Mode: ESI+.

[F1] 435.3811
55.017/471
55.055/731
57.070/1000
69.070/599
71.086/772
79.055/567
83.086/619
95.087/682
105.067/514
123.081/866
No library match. Tentative formulas, best first: C28H51O3+ (score 0.76, explains 83%). If C28H51O3+: fragments: 123.081 C8H11O+, 95.087 C7H11+, 83.086 C6H11+, 79.055 C6H7+, 71.086 C5H11+, 69.070 C5H9+, 57.070 C4H9+, 55.055 C4H7+, 55.017 C3H3O+. RT 295 s.

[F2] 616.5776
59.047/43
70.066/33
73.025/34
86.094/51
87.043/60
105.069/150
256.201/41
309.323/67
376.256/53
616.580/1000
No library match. No confident formula. By mass alone: 87.043 C4H7O2+, 70.066 C4H8N+. Commonly read as 70.066 (proline immonium), though other structures fit. RT 329 s.

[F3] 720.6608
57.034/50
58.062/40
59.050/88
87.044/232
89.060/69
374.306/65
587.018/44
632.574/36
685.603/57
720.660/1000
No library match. No confident formula. By mass alone: 89.060 C4H9O2+, 87.044 C4H7O2+, 59.050 C3H7O+, 57.034 C3H5O+. Commonly read as 89.060 (polyethylene glycol unit), though other structures fit. RT 359 s.

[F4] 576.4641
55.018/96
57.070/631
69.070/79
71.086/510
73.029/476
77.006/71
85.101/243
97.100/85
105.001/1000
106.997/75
C32H66NO5S+; most likely C32H62O5S as [M+NH4]+. No structure assigned. Likely class: Carboxylic acids and derivatives. RT 298 s.
Annotated peaks: 106.997 C2H3O5+; 105.001 C3H5O2S+; 97.100 C7H13+; 85.101 C6H13+; 77.006 C2H5OS+; 73.029 C3H5O2+; 71.086 C5H11+; 69.070 C5H9+; 57.070 C4H9+; 55.018 C3H3O+
Possible structures for C32H62O5S [M+NH4]+ (probability): 20% CCCCCCCCCCCCCCOC(=O)CCS(=O)CCC(=O)OCCCCCCCCCCCC (in silico); 80% none of these

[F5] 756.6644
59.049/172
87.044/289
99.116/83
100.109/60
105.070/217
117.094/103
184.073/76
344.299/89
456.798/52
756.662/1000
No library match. No confident formula. By mass alone: 105.070 C8H9+, 99.116 C7H15+, 87.044 C4H7O2+, 59.049 C3H7O+. RT 340 s.

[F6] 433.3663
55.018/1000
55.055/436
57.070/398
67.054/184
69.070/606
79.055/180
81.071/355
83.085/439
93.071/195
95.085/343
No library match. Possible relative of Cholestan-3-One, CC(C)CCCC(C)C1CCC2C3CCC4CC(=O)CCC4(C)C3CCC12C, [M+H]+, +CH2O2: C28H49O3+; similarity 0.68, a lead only. Tentative formulas, best first: C28H49O3+ (score 0.77, explains 81%). If right, neutral C28H48O3, [M+H]+. If C28H49O3+: fragment formulas: 95.085 C7H11+, 93.071 C7H9+, 83.085 C6H11+, 81.071 C6H9+, 79.055 C6H7+, 69.070 C5H9+, 67.054 C5H7+, 57.070 C4H9+, 55.055 C4H7+, 55.018 C3H3O+. RT 275 s.

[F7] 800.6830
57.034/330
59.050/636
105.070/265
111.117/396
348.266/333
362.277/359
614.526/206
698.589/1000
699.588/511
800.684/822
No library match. No confident formula. By mass alone: 111.117 C8H15+, 59.050 C3H7O+, 57.034 C3H5O+. RT 346 s.

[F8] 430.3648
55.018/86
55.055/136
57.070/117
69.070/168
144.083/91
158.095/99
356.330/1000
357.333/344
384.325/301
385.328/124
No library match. No confident formula. Losses from the precursor: C2H6O to 384.325. By mass alone: 69.070 C5H9+, 57.070 C4H9+, 55.055 C4H7+, 55.018 C3H3O+. RT 277 s.

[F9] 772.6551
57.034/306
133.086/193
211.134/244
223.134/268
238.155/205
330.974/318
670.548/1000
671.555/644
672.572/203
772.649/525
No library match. No confident formula. By mass alone: 57.034 C3H5O+. RT 336 s.

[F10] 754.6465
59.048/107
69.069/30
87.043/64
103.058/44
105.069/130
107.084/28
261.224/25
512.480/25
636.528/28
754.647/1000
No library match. No confident formula. By mass alone: 87.043 C4H7O2+, 69.069 C5H9+, 59.048 C3H7O+. RT 356 s.

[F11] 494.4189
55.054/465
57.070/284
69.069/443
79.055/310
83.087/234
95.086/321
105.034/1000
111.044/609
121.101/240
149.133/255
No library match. Tentative formulas, best first: C30H56NO4+ (score 0.78, explains 72%). If right, neutral C30H55NO4, [M+H]+. If C30H56NO4+: peaks explained: 149.133 C11H17+, 121.101 C9H13+, 111.044 C6H7O2+, 105.034 C7H5O+, 95.086 C7H11+, 83.087 C6H11+, 79.055 C6H7+, 69.069 C5H9+, 57.070 C4H9+, 55.054 C4H7+. RT 280 s.

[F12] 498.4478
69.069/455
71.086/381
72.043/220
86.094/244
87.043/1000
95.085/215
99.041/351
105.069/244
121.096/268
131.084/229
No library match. Tentative formulas, best first: C30H60NO4+ (score 0.44, explains 68%). By mass alone: 121.096 C4H13N2O2+, 95.085 C7H11+, 87.043 C4H7O2+, 72.043 C3H6NO+, 71.086 C5H11+, 69.069 C5H9+. RT 288 s.

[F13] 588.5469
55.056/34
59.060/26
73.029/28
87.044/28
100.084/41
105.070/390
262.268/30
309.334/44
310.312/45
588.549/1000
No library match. No confident formula. By mass alone: 105.070 C8H9+, 87.044 C4H7O2+, 73.029 C3H5O2+, 59.060 C2H7N2+. RT 302 s.

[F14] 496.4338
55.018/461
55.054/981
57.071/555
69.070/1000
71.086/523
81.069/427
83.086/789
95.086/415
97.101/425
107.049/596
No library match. Tentative formulas, best first: C30H58NO4+ (score 0.80, explains 85%). If C30H58NO4+: main product ions: 107.049 C7H7O+, 97.101 C7H13+, 95.086 C7H11+, 83.086 C6H11+, 81.069 C6H9+, 71.086 C5H11+, 69.070 C5H9+, 57.071 C4H9+, 55.054 C4H7+, 55.018 C3H3O+. RT 275 s.

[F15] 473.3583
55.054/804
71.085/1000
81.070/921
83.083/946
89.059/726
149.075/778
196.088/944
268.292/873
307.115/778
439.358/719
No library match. No confident formula. By mass alone: 89.059 C4H9O2+, 81.070 C6H9+, 71.085 C5H11+, 55.054 C4H7+. Commonly read as 89.059 (polyethylene glycol unit), though other structures fit. RT 275 s.

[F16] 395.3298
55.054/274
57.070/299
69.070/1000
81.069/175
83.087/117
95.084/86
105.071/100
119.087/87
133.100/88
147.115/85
Best ion formula, uncertain: C28H43O+. RT 270 s.
Annotated peaks: 147.115 C11H15+; 133.100 C10H13+; 119.087 C9H11+; 95.084 C7H11+; 81.069 C6H9+; 69.070 C5H9+; 57.070 C4H9+; 55.054 C4H7+

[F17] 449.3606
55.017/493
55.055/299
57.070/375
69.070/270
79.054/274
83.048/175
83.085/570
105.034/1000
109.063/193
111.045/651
Best ion formula, uncertain: C28H49O4+. RT 280 s.
Annotated peaks: 111.045 C6H7O2+; 105.034 C7H5O+; 83.085 C6H11+; 83.048 C5H7O+; 79.054 C6H7+; 69.070 C5H9+; 57.070 C4H9+; 55.055 C4H7+; 55.017 C3H3O+

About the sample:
Organism listed for the study: Marine sponges, algae and tunicates
Preparation in this study: Ethanol extracts partitioned with n-BuOH, analysed by UPLC-QTOF-MS/MS (Agilent 6545); pure compounds run as authentic standards.
Study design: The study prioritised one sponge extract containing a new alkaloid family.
Sample: material: marine sponge n-BuOH extract; extract: n-BuOH partition of EtOH extract; method: UPLC-QTOF MS/MS, Agilent 6545
Title: Marine Specimens Lab
